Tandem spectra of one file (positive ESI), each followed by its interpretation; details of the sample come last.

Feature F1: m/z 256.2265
69.0705=999 C5H9+
80.9484=684
81.0703=825 C6H9+
83.0859=590 C6H11+
89.0601=430
95.0859=959 C7H11+
97.1015=645 C7H13+
109.1013=743 C8H13+
121.1013=351 C9H13+
123.1168=356 C9H15+
147.1170=345
203.1790=682 C15H23+ loss of 2 H2O + NH3
221.1903=383 C15H25O+ loss of H2O + NH3
256.2260=339 precursor
What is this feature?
Ion C15H30NO2+, likely [M+NH4]+ of C15H26O2; structure open. (p = 0.85). RT 4.7 min.

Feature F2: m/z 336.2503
59.9788=19
80.9483=83
82.9453=19
90.9770=41
108.8931=18
155.1082=17
180.0991=416 C8H15NNaO2+
181.1024=41
194.1149=76 C9H17NNaO2+
201.2501=18
208.1311=25 C10H19NNaO2+
252.1298=24
264.2663=19 C16H35NNa+ loss of C2O3
336.2503=999 precursor
What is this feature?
Ion formula probably C18H35NNaO3+. A better scan would help confirm this. (p = 0.69). RT 4.7 min.

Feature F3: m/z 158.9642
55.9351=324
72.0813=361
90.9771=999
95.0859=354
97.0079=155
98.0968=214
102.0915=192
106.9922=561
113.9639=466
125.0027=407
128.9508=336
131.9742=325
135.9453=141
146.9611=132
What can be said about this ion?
Reads as inorganic or metal-containing ion. A better scan would help confirm this. (p = 0.78). RT 4.7 min.

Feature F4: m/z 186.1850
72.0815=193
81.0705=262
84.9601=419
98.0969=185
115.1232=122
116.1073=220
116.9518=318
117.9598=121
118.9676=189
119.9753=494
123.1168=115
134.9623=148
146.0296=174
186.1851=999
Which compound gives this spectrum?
Ion C11H24NO+, likely [M+H]+ of C11H23NO; structure open. Some main peaks are unassigned, so the spectrum may be mixed. RT 4.7 min.

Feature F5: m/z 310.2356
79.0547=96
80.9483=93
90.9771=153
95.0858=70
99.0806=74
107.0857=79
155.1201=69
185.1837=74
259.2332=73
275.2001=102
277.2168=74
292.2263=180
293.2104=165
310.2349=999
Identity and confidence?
Ion formula C16H33NNaO3+; adduct and structure open. This ion alone may not settle the call. RT 4.8 min.

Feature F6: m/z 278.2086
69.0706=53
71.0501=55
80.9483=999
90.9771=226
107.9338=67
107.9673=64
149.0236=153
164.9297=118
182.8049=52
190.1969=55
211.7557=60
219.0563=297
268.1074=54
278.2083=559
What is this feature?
Ion formula C15H29NNaO2+; adduct and structure open. This ion alone may not settle the call. Some main peaks are unassigned, so the spectrum may be mixed. RT 4.8 min.

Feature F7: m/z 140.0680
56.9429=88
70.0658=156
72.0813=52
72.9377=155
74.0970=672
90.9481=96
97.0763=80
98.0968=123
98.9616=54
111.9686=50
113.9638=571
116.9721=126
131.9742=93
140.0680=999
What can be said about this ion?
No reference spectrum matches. No confident formula. RT 4.8 min.

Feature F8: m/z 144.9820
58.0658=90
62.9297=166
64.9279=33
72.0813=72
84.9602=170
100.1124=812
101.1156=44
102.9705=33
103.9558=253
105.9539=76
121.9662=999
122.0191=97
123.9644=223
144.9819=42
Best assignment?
Reads as inorganic or metal-containing ion. (p = 0.80). RT 4.8 min.

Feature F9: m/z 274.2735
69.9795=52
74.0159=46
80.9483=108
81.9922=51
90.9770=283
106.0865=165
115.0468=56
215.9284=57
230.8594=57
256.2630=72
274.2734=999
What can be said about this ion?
Ion formula C16H36NO2+; adduct and structure open. RT 4.8 min.

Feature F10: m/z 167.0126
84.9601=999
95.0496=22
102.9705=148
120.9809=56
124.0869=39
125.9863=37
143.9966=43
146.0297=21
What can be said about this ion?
Reads as calcium adduct ion (CaC5H7N2O2+). (p = 0.89). RT 4.9 min.

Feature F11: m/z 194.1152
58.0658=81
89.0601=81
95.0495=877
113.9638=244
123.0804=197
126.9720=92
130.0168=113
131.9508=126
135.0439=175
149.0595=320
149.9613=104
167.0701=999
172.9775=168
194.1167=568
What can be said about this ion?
Reads as inorganic or metal-containing ion. A better scan would help confirm this. (p = 0.78). RT 4.9 min.

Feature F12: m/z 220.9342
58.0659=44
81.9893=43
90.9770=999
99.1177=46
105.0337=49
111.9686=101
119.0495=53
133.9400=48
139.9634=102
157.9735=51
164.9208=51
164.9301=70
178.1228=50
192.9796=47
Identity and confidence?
Reads as inorganic or metal-containing ion. (p = 0.80). RT 4.9 min.

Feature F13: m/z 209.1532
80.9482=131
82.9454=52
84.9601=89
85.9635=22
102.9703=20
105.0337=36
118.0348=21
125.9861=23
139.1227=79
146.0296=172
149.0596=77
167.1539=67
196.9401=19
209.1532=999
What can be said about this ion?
Ion formula C13H21O2+; adduct and structure open. A better scan would help confirm this. RT 5.0 min.

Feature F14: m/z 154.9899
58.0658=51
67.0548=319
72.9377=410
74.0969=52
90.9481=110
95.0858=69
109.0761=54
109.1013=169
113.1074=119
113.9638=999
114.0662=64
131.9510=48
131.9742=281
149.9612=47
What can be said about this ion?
Reads as iron adduct ion (FeC4H7N2O+). (p = 0.94). RT 5.0 min.

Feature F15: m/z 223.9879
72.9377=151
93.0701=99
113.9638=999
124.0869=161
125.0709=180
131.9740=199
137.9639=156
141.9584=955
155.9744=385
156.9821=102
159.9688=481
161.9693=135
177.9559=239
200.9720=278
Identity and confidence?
Reads as inorganic or metal-containing ion. (p = 0.80). RT 5.0 min.

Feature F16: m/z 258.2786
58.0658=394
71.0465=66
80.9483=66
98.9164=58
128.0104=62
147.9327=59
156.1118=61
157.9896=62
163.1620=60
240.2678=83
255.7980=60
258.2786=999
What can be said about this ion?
Ion formula probably C16H36NO+. RT 5.0 min.

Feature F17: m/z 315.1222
90.9771=23
105.0337=121 C7H5O+ benzoyl
109.1014=25
133.1010=21
149.0595=999 C9H9O2+ (*CCOC(=O)c1ccccc1)
150.0627=83
Which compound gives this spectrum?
Likely Diethylene glycol dibenzoate, O=C(OCCOCCOC(=O)c1ccccc1)c1ccccc1 (C18H18O5, [M+H]+). (p = 0.83). RT 5.0 min.
Chance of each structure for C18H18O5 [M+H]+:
  Diethylene glycol dibenzoate, O=C(OCCOCCOC(=O)c1ccccc1)c1ccccc1: 0.83
  other: 0.17

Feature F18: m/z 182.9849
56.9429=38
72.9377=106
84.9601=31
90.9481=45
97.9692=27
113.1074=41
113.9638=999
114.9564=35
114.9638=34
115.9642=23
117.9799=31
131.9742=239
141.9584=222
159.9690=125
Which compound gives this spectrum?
Reads as inorganic or metal-containing ion. (p = 0.80). RT 5.0 min.

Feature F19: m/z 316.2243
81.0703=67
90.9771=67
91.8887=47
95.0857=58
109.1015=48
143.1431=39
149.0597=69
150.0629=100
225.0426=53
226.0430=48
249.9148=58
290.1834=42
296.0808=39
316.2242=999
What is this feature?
Ion formula C18H31NNaO2+; adduct and structure open. This ion alone may not settle the call. RT 5.0 min.

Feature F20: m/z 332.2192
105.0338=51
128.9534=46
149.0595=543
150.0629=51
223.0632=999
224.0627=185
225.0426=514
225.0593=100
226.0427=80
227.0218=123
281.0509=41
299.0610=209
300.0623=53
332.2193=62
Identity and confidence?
Reads as metal adduct ion. (p = 0.82). RT 5.0 min.

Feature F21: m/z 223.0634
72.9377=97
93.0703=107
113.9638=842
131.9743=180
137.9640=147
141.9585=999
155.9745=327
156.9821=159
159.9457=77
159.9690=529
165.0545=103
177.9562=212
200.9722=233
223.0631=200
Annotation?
Reads as inorganic or metal-containing ion. (p = 0.80). RT 5.1 min.

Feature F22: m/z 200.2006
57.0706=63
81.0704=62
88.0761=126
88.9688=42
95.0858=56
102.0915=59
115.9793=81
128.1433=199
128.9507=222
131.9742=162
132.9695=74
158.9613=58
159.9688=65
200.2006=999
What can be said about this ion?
Ion C12H26NO+, likely [M+H]+ of C12H25NO; structure open. RT 5.1 min.

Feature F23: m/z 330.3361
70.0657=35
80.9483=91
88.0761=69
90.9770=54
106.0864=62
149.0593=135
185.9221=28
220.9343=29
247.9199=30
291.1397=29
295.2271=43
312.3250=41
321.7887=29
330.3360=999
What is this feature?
Ion formula C20H44NO2+; adduct and structure open. A better scan would help confirm this. RT 5.2 min.

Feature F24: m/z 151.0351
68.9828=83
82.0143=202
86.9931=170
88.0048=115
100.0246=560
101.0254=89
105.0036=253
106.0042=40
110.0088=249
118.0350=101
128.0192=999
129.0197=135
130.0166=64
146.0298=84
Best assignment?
Reads as magnesium adduct ion (MgC5H7N2O2+). (p = 0.79). RT 5.2 min.

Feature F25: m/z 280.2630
55.0549=329 C4H7+
67.0549=410 C5H7+
69.0705=537 C5H9+
81.0704=835 C6H9+
83.0860=460 C6H11+
95.0859=999 C7H11+
97.1015=401 C7H13+
109.1014=598 C8H13+
119.0856=253 C9H11+
123.1168=265 C9H15+
133.1011=275 C10H13+
245.2258=408 C18H29+ loss of H2O + NH3
263.2364=386 C18H31O+ loss of NH3
280.2628=268 precursor
What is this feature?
A weak lead: FA 18:2 amide, C18H33NO, [M+H]+. (p = 0.66). RT 5.2 min.

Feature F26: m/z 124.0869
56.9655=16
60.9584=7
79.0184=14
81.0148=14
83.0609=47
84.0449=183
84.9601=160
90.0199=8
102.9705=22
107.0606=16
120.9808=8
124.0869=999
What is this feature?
Ion formula probably C6H10N3+. A better scan would help confirm this. RT 5.2 min.

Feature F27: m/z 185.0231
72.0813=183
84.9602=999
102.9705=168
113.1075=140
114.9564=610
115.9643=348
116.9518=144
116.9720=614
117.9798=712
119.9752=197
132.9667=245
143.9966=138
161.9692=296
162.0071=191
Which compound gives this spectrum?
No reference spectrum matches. No confident formula. RT 5.2 min.

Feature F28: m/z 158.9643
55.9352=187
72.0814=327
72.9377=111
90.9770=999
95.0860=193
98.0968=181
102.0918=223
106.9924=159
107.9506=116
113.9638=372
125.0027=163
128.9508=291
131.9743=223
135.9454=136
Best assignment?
Reads as inorganic or metal-containing ion. (p = 0.80). RT 5.3 min.

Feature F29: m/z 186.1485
67.0548=394 C5H7+
71.0497=146 C4H7O+
81.0703=999 C6H9+
84.9601=156
85.0652=229 C5H9O+
109.1014=120 C8H13+ loss of C2H7NO2
116.9518=253
117.9596=153
118.9672=164
119.9752=350
123.1168=229 C9H15+ loss of CH5NO2
133.1010=230 C10H13+ loss of 2 H2O + NH3
151.1116=116 C10H15O+ loss of H2O + NH3
169.1219=166 C10H17O2+ loss of NH3
Identity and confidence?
Ion C10H20NO2+, likely [M+NH4]+ of C10H16O2; structure open. (p = 0.77). RT 5.3 min.

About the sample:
MS platform: Q Exactive
Study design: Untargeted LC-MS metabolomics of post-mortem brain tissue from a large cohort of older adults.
Sample: run type: blank
Study: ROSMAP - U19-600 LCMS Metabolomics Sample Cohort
